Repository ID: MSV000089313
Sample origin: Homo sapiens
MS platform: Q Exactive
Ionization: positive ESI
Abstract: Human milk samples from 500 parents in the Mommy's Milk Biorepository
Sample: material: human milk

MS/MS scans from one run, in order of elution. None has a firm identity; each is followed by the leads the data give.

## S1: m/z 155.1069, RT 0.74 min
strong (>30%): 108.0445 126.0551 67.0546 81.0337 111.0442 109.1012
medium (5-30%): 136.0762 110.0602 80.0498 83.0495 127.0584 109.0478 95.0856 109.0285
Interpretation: Likely formula C9H14O2 ([M+H]+, ion C9H15O2+). Some main peaks are unassigned, so the spectrum may be mixed.

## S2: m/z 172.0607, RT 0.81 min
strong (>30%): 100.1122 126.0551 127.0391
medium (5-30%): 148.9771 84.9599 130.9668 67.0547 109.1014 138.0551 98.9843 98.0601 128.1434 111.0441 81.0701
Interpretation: Composition C7H10NO4+; not identified further. This scan alone may not settle the call. Some main peaks are unassigned, so the spectrum may be mixed.

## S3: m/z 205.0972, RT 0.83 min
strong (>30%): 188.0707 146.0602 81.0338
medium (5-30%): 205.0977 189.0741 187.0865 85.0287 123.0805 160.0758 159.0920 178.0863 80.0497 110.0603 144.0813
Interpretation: [M+H]+ of C11H12N2O2; best candidate, uncertain: Tryptophan, NC(Cc1c[nH]c2ccccc12)C(=O)O. Confidence 0.67.
Peak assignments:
80.0497 = C5H6N+
81.0338 = C5H5O+
85.0287 = C4H5O2+
110.0603 = C6H8NO+ loss of C5H5NO
123.0805 = C8H11O+ loss of C3H2N2O
144.0813 = C10H10N+ loss of CH3NO2
146.0602 = C9H8NO+ loss of C2H5NO
159.0920 = C10H11N2+ loss of CH2O2
160.0758 = C10H10NO+ loss of CH3NO
178.0863 = C10H12NO2+ loss of HCN
187.0865 = C11H11N2O+ loss of H2O
188.0707 = C11H10NO2+ loss of NH3
205.0977 = C11H13N2O2+ precursor
Ranked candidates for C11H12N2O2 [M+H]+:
Tryptophan, NC(Cc1c[nH]c2ccccc12)C(=O)O 67%
something else 33%

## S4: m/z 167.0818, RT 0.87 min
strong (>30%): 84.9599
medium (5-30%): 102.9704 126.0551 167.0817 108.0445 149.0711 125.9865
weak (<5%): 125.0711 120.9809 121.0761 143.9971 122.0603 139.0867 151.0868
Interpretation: Likely formula C8H10N2O2 ([M+H]+, ion C8H11N2O2+). Some main peaks are unassigned, so the spectrum may be mixed.

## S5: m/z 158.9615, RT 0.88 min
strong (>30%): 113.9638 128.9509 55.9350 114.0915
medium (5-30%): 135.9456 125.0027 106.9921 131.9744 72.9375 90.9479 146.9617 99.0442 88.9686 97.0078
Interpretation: Likely inorganic or metal-containing ion. Confidence 0.80.

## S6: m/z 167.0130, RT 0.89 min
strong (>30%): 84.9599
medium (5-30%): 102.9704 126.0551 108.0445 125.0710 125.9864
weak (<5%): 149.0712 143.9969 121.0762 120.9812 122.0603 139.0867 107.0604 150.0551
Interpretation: Reads as calcium adduct ion (CaC5H7N2O2+). Confidence 0.65.

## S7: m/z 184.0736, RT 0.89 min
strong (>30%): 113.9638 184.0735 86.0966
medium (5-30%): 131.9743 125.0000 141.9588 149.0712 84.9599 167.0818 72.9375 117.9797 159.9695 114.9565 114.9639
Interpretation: Composition C5H15NO4P+; not identified further. Some main peaks are unassigned, so the spectrum may be mixed.

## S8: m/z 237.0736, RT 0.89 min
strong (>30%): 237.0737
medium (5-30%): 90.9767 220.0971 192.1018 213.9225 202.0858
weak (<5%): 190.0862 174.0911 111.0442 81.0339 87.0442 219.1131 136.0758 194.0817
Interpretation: Best ion formula, uncertain: C10H14NaO5+. Another ion of the same compound would help confirm this.

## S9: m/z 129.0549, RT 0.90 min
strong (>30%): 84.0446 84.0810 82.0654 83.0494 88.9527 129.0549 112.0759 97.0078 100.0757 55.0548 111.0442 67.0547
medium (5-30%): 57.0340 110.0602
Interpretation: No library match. No formula scored well. Precursor loses H2O to 111.0442, CH2O2 to 83.0494, C2H2O3 to 55.0548. By mass alone: 111.0442 C6H7O2+, 84.0446 C4H6NO+, 83.0494 C5H7O+, 67.0547 C5H7+, 57.0340 C3H5O+. Often a marker: 84.0446 (glutamate or glutamine fragment); isomers are possible.

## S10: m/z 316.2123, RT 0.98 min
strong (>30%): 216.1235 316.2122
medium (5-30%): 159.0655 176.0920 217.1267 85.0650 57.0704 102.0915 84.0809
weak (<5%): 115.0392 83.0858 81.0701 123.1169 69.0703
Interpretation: [M+H]+ of C16H29NO5; best candidate, uncertain: COC(=O)CCC(=O)OCCN1C(C)(C)CC(O)CC1(C)C. Confidence 0.64.
Peak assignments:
57.0704 = C4H9+
81.0701 = C6H9+
83.0858 = C6H11+
84.0809 = C5H10N+
85.0650 = C5H9O+
102.0915 = C5H12NO+
115.0392 = C5H7O3+
159.0655 = C7H11O4+
176.0920 = C7H14NO4+
216.1235 = C10H18NO4+
316.2122 = C16H30NO5+ precursor
Ranked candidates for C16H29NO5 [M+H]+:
COC(=O)CCC(=O)OCCN1C(C)(C)CC(O)CC1(C)C 64%
C=C(CC(=O)OC)OOCCN1C(C)(C)CC(O)CC1(C)C 6%
COC(=O)CCC(=O)OCCN1C(C)(C)CCC(O)C1(C)C 3%
something else 27%

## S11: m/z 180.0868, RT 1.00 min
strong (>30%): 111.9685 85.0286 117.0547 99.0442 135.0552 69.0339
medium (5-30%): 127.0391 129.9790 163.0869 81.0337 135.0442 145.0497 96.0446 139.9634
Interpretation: Best ion formula, uncertain: C6H14NO5+.

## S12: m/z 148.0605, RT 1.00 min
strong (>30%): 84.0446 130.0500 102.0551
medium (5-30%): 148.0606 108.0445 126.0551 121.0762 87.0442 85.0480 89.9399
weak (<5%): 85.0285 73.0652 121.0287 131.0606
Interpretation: Likely glutamic acid, NC(CCC(=O)O)C(=O)O (C5H9NO4, [M+H]+). Likely class: Carboxylic acids and derivatives. Confidence 0.90.
Peak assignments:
73.0652 = C4H9O+ loss of CHNO3
84.0446 = C4H6NO+ loss of CH2O2 + H2O
85.0285 = C4H5O2+ loss of CH5NO2
87.0442 = C4H7O2+ loss of CH3NO2
102.0551 = C4H8NO2+ loss of CH2O2
130.0500 = C5H8NO3+ loss of H2O
148.0606 = C5H10NO4+ precursor
Ranked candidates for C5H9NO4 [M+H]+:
glutamic acid, NC(CCC(=O)O)C(=O)O 90%
something else 10%

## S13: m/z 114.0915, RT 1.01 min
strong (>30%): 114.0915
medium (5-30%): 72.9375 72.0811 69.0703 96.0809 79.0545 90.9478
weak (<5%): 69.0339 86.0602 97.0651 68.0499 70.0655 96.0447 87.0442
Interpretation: Likely formula C6H11NO ([M+H]+, ion C6H12NO+). Confidence 0.80.
Peak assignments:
68.0499 = C4H6N+ loss of C2H6O
69.0339 = C4H5O+ loss of C2H7N
69.0703 = C5H9+ loss of CH3NO
70.0655 = C4H8N+ loss of C2H4O
72.0811 = C4H10N+ loss of C2H2O
79.0545 = C6H7+ loss of H2O + NH3
86.0602 = C4H8NO+ loss of C2H4
96.0809 = C6H10N+ loss of H2O
97.0651 = C6H9O+ loss of NH3
114.0915 = C6H12NO+ precursor
Ranked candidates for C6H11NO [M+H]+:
Caprolactam, OC1=NCCCCC1 13%
3-iminohexan-2-one, CCCC(=N)C(C)=O 5%
something else 82%

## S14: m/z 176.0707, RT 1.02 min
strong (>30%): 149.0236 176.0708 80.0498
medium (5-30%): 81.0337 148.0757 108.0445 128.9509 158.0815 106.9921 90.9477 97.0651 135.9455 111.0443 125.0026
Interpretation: Best ion formula, uncertain: C10H10NO2+.

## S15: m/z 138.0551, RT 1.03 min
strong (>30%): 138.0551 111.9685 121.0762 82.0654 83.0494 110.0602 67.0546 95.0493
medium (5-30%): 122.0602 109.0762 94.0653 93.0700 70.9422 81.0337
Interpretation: Composition C7H8NO2+; not identified further. Confidence 0.99.
Peak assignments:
67.0546 = C5H7+ loss of C2HNO2
81.0337 = C5H5O+ loss of C2H3NO
82.0654 = C5H8N+ loss of C2O2
83.0494 = C5H7O+ loss of C2HNO
94.0653 = C6H8N+ loss of CO2
95.0493 = C6H7O+ loss of HNCO
110.0602 = C6H8NO+ loss of CO
138.0551 = C7H8NO2+ precursor

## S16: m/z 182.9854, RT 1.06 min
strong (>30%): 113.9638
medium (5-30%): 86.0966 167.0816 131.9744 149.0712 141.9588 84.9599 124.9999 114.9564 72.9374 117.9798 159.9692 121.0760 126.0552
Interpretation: Reads as iron adduct ion (FeC5H7N2O2+). Confidence 0.72.

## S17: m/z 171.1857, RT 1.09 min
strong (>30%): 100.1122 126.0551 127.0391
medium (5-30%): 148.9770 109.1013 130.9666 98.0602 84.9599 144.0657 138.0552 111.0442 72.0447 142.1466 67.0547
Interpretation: Likely formula C10H22N2 ([M+H]+, ion C10H23N2+). Some main peaks are unassigned, so the spectrum may be mixed.

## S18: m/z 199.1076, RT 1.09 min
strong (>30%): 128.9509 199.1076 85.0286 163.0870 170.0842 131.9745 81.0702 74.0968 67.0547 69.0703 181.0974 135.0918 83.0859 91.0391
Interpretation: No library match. No formula scored well. Precursor loses H2O to 181.0974, 2 H2O to 163.0870, CH2O2 + H2O to 135.0918. By mass alone: 135.0918 C8H11N2+, 91.0391 C3H7O3+, 85.0286 C4H5O2+, 83.0859 C6H11+, 81.0702 C6H9+, 74.0968 C4H12N+, 69.0703 C5H9+, 67.0547 C5H7+.

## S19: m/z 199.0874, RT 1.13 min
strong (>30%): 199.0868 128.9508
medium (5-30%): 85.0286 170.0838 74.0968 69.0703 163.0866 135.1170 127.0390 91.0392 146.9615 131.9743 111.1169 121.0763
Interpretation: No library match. No formula scored well. By mass alone: 135.1170 C10H15+, 121.0763 C7H9N2+, 111.1169 C8H15+, 69.0703 C5H9+.

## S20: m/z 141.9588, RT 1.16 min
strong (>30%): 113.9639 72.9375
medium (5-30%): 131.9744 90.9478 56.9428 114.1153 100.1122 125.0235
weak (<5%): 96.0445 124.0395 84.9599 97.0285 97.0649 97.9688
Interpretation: Likely inorganic or metal-containing ion. Confidence 0.80.

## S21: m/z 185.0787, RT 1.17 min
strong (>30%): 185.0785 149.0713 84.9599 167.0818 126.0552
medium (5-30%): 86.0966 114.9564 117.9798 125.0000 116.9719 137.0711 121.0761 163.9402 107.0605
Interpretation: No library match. No formula scored well. By mass alone: 137.0711 C7H9N2O+, 126.0552 C6H8NO2+, 121.0761 C7H9N2+, 107.0605 C6H7N2+.

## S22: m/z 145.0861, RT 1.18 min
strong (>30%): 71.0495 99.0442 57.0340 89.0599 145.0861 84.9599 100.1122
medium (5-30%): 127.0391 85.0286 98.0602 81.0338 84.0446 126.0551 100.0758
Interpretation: Likely formula C7H12O3 ([M+H]+, ion C7H13O3+). Confidence 0.76.
Peak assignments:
57.0340 = C3H5O+ loss of C4H8O2
71.0495 = C4H7O+ loss of C3H6O2
81.0338 = C5H5O+ loss of C2H8O2
85.0286 = C4H5O2+ loss of C3H8O
89.0599 = C4H9O2+ loss of C3H4O
99.0442 = C5H7O2+ loss of C2H6O
145.0861 = C7H13O3+ precursor

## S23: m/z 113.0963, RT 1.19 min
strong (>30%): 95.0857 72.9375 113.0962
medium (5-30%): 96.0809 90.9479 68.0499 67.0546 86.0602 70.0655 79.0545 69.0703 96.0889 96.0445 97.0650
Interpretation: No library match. No formula scored well. Precursor loses H2O to 95.0857, C2H6O to 67.0546. By mass alone: 97.0650 C6H9O+, 95.0857 C7H11+, 70.0655 C4H8N+, 69.0703 C5H9+, 68.0499 C4H6N+, 67.0546 C5H7+.

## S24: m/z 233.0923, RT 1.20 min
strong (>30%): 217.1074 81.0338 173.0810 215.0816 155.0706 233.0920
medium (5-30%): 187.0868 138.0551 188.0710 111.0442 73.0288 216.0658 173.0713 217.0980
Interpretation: Composition C12H13N2O3+; not identified further. Confidence 0.97.
Peak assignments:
73.0288 = C3H5O2+
81.0338 = C5H5O+
111.0442 = C6H7O2+
138.0551 = C7H8NO2+ loss of C5H5NO
155.0706 = C8H11O3+ loss of C4H2N2
173.0713 = C10H9N2O+ loss of C2H4O2
187.0868 = C11H11N2O+ loss of CH2O2
188.0710 = C11H10NO2+ loss of CH3NO
215.0816 = C12H11N2O2+ loss of H2O
216.0658 = C12H10NO3+ loss of NH3
233.0920 = C12H13N2O3+ precursor

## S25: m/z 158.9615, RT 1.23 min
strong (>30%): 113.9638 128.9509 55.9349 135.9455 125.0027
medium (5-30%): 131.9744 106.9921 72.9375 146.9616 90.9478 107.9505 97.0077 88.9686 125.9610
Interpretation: Likely inorganic or metal-containing ion. Confidence 0.80.

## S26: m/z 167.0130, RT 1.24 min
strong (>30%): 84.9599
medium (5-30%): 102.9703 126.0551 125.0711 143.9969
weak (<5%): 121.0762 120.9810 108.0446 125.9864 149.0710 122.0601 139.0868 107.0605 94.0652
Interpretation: Reads as calcium adduct ion (CaC5H7N2O2+). Confidence 0.65.

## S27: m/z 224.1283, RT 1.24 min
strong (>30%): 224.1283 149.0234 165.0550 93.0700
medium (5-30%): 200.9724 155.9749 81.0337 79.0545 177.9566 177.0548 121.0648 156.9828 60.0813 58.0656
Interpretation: Composition C12H18NO3+; not identified further. This scan alone may not settle the call. Confidence 0.98.
Peak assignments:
58.0656 = C3H8N+
60.0813 = C3H10N+
79.0545 = C6H7+
81.0337 = C5H5O+
93.0700 = C7H9+
121.0648 = C8H9O+
165.0550 = C9H9O3+ loss of C3H9N
224.1283 = C12H18NO3+ precursor

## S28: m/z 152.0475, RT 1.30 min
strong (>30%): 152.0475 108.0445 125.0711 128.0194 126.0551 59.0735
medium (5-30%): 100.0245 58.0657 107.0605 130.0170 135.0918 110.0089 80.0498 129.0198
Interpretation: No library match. No formula scored well. By mass alone: 108.0445 C6H6NO+, 80.0498 C5H6N+, 58.0657 C3H8N+.

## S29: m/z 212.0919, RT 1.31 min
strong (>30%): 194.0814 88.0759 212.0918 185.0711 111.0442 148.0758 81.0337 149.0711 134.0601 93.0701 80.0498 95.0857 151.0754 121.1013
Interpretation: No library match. No formula scored well. Precursor loses H2O to 194.0814, CH2O2 + H2O to 148.0758, C5H8O4 to 80.0498. By mass alone: 151.0754 C9H11O2+, 111.0442 C6H7O2+, 95.0857 C7H11+, 93.0701 C7H9+, 88.0759 C4H10NO+, 81.0337 C5H5O+, 80.0498 C5H6N+.
